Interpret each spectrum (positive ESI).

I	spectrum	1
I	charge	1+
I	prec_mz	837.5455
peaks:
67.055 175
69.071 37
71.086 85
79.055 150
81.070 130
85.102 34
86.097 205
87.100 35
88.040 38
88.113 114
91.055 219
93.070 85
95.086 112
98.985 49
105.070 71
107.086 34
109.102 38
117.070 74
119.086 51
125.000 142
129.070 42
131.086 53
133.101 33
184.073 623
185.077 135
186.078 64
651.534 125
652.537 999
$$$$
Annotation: Composition C46H79NO10P+; not identified further. Likely class: Glycerophospholipids. The selected precursor is its M+1 isotope peak. tR 7.0 min. Energy setting: 40.

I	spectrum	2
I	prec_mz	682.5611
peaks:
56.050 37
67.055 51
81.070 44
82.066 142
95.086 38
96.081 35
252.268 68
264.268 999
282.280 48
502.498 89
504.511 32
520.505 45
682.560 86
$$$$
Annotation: Likely the lipid HexCer 34:1;O2 (C40H77NO8, [M+H-H2O]+). tR 7.0 min. Energy setting: 40.
Peak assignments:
- 682.560 = precursor
- 502.498 = C34H64NO+
- 282.280 = C18H36NO+
- 264.268 = C18H34N+
- 252.268 = C17H34N+
- 82.066 = C5H8N+
- 81.070 = C6H9+
- 67.055 = C5H7+

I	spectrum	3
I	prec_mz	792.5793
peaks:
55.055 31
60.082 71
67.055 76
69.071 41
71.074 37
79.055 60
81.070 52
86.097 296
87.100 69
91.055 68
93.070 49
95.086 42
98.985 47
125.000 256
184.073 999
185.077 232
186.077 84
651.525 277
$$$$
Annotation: Small ions: 91.055 C7H7+, 86.097 C5H12N+, 81.070 C6H9+, 79.055 C6H7+, 67.055 C5H7+, 60.082 C3H10N+. The spectrum may be mixed. tR 7.1 min. Energy setting: 40.

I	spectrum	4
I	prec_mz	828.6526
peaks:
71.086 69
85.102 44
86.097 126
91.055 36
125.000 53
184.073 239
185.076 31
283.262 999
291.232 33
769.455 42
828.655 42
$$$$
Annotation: Small ions: 86.097 C5H12N+, 71.086 C5H11+. tR 7.1 min. Energy setting: 40.

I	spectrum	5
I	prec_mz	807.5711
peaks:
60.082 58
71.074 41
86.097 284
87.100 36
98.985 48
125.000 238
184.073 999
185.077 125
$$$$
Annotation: Likely the lipid PC 38:6 (C46H80NO8P, [M+H]+). The selected precursor is its M+1 isotope peak. tR 7.0 min. Energy setting: 40.

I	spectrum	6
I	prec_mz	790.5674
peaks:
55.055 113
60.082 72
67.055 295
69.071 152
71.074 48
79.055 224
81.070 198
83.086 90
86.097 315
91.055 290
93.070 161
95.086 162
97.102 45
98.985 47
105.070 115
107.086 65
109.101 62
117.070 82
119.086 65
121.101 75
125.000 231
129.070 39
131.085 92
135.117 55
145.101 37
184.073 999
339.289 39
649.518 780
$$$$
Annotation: Ion formula probably C44H82NNaO7P+. This ion alone may not settle the call. The spectrum may be mixed. tR 7.0 min. Energy setting: 40.
Peak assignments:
- 135.117 = C10H15+
- 131.085 = C10H11+
- 121.101 = C9H13+
- 119.086 = C9H11+
- 117.070 = C9H9+
- 109.101 = C8H13+
- 107.086 = C8H11+
- 105.070 = C8H9+
- 97.102 = C7H13+
- 95.086 = C7H11+
- 93.070 = C7H9+
- 91.055 = C7H7+
- 86.097 = C5H12N+
- 83.086 = C6H11+
- 81.070 = C6H9+
- 79.055 = C6H7+
- 69.071 = C5H9+
- 67.055 = C5H7+
- 60.082 = C3H10N+
- 55.055 = C4H7+

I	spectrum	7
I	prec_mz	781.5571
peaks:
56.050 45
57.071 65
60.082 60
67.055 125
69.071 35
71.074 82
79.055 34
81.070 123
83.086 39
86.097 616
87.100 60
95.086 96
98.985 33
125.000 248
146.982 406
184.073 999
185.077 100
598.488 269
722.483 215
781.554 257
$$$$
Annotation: Small ions: 95.086 C7H11+, 86.097 C5H12N+, 81.070 C6H9+, 67.055 C5H7+, 60.082 C3H10N+, 57.071 C4H9+. tR 7.1 min. Energy setting: 40.

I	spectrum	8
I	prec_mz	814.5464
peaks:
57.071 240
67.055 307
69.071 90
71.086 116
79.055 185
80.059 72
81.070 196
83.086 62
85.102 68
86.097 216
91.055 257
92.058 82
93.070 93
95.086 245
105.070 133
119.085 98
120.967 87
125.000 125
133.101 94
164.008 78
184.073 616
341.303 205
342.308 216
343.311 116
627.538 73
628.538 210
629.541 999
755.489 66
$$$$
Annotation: Ion formula probably C44H79NO10P+. The selected precursor is its M+2 isotope peak. tR 7.1 min. Energy setting: 40.

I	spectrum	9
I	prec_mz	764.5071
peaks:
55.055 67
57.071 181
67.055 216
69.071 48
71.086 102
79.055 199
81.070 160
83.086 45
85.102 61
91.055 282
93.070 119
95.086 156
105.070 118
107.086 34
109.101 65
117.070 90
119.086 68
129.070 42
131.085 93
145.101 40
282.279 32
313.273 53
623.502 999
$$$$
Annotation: Small ions: 131.085 C10H11+, 119.086 C9H11+, 117.070 C9H9+, 109.101 C8H13+, 105.070 C8H9+, 95.086 C7H11+, 93.070 C7H9+, 91.055 C7H7+, 85.102 C6H13+, 81.070 C6H9+, 79.055 C6H7+, 71.086 C5H11+, 67.055 C5H7+, 57.071 C4H9+, 55.055 C4H7+. The spectrum may be mixed. tR 7.1 min. Energy setting: 40.

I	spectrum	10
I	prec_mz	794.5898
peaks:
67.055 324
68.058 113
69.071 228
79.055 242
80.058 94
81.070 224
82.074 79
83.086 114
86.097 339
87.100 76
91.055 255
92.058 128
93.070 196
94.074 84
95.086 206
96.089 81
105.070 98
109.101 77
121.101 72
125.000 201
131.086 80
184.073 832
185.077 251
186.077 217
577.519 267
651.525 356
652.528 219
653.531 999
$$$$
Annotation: Small ions: 131.086 C10H11+, 121.101 C9H13+, 109.101 C8H13+, 105.070 C8H9+, 95.086 C7H11+, 93.070 C7H9+, 91.055 C7H7+, 86.097 C5H12N+, 83.086 C6H11+, 81.070 C6H9+, 79.055 C6H7+, 69.071 C5H9+, 67.055 C5H7+. The spectrum may be mixed. tR 7.0 min. Energy setting: 40.

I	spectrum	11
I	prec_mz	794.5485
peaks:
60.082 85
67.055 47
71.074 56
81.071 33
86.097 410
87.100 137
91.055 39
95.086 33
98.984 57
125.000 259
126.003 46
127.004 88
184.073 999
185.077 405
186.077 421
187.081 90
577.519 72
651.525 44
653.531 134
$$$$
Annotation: Ion formula probably C45H79NO8P+. The selected precursor is its M+2 isotope peak. The spectrum may be mixed. tR 7.1 min. Energy setting: 40.

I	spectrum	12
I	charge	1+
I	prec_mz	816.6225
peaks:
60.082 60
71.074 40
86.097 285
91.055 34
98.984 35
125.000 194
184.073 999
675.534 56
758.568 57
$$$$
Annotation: Small ions: 86.097 C5H12N+, 60.082 C3H10N+. tR 7.1 min. Energy setting: 40.

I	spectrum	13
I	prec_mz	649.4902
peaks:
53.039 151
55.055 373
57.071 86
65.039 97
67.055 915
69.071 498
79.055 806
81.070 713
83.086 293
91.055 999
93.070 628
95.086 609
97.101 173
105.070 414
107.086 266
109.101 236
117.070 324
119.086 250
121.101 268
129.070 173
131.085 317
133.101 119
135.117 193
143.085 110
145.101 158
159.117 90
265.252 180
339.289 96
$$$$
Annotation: Formula candidates: C35H69O10+ (97% of fragment height); C34H70N2O7P+ (97% of fragment height). Small ions: 159.117 C12H15+, 145.101 C11H13+, 143.085 C11H11+, 135.117 C10H15+, 133.101 C10H13+, 131.085 C10H11+, 129.070 C10H9+, 121.101 C9H13+, 119.086 C9H11+, 117.070 C9H9+, 109.101 C8H13+, 107.086 C8H11+, 105.070 C8H9+, 97.101 C7H13+, 95.086 C7H11+, 93.070 C7H9+, 91.055 C7H7+, 83.086 C6H11+, 81.070 C6H9+, 79.055 C6H7+, 69.071 C5H9+, 67.055 C5H7+, 65.039 C5H5+, 57.071 C4H9+, 55.055 C4H7+, 53.039 C4H5+. The spectrum may be mixed. tR 7.0 min. Energy setting: 40.

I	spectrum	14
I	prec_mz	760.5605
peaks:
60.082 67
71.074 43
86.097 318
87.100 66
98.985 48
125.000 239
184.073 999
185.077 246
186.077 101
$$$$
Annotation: Small ions: 86.097 C5H12N+, 60.082 C3H10N+. The spectrum may be mixed. tR 7.1 min. Energy setting: 40.

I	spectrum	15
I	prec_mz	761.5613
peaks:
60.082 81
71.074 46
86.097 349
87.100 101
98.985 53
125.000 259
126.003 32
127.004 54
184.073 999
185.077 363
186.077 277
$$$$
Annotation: Small ions: 86.097 C5H12N+, 60.082 C3H10N+. The spectrum may be mixed. tR 7.1 min. Energy setting: 40.

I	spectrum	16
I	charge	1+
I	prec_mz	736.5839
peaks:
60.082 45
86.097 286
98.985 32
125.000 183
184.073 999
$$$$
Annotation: Tentatively the lipid PC O-32:0;O (C40H82NO8P, [M+H]+). tR 7.0 min. Energy setting: 40.
Peak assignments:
- 184.073 = C5H15NO4P+
- 125.000 = C2H6O4P+
- 86.097 = C5H12N+
- 60.082 = C3H10N+

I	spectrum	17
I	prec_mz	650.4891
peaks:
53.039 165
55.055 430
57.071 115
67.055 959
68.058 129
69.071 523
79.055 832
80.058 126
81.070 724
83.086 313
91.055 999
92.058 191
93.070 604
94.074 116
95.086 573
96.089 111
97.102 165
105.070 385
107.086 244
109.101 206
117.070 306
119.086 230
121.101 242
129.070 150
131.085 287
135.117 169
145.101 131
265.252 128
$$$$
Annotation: Small ions: 145.101 C11H13+, 135.117 C10H15+, 131.085 C10H11+, 129.070 C10H9+, 121.101 C9H13+, 119.086 C9H11+, 117.070 C9H9+, 109.101 C8H13+, 107.086 C8H11+, 105.070 C8H9+, 97.102 C7H13+, 95.086 C7H11+, 93.070 C7H9+, 91.055 C7H7+, 83.086 C6H11+, 81.070 C6H9+, 79.055 C6H7+, 69.071 C5H9+, 67.055 C5H7+, 57.071 C4H9+, 55.055 C4H7+, 53.039 C4H5+. The spectrum may be mixed. tR 7.0 min. Energy setting: 40.

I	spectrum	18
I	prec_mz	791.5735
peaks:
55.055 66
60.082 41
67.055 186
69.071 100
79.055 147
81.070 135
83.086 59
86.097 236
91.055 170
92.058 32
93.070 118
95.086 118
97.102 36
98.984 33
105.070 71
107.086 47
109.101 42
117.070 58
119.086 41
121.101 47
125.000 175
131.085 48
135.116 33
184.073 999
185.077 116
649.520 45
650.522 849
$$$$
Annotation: Ion formula probably C45H80N2O7P+. This ion alone may not settle the call. The spectrum may be mixed. tR 7.0 min. Energy setting: 40.
Peak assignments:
- 184.073 = C5H15NO4P+
- 131.085 = C10H11+
- 125.000 = C2H6O4P+
- 121.101 = C9H13+
- 119.086 = C9H11+
- 117.070 = C9H9+
- 109.101 = C8H13+
- 107.086 = C8H11+
- 105.070 = C8H9+
- 95.086 = C7H11+
- 93.070 = C7H9+
- 91.055 = C7H7+
- 86.097 = C5H12N+
- 83.086 = C6H11+
- 81.070 = C6H9+
- 79.055 = C6H7+
- 69.071 = C5H9+
- 67.055 = C5H7+
- 60.082 = C3H10N+
- 55.055 = C4H7+

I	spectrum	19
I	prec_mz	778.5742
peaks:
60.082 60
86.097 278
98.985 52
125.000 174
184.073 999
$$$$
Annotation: Ion formula probably C45H81NO7P+. tR 7.0 min. Energy setting: 40.
Peak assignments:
- 184.073 = C5H15NO4P+
- 125.000 = C2H6O4P+
- 98.985 = H4O4P+
- 86.097 = C5H12N+
- 60.082 = C3H10N+

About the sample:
Organism or sample type: Mus musculus
Mass spectrometer: Thermo Q Exactive Plus Orbitrap
Genotype: Fgf21 floxed control (wild type)
Time: 2 weeks post-surgery
Material: heart
Method: positive ion mode, reversed phase C18
Treatment: transverse aortic constriction
Title: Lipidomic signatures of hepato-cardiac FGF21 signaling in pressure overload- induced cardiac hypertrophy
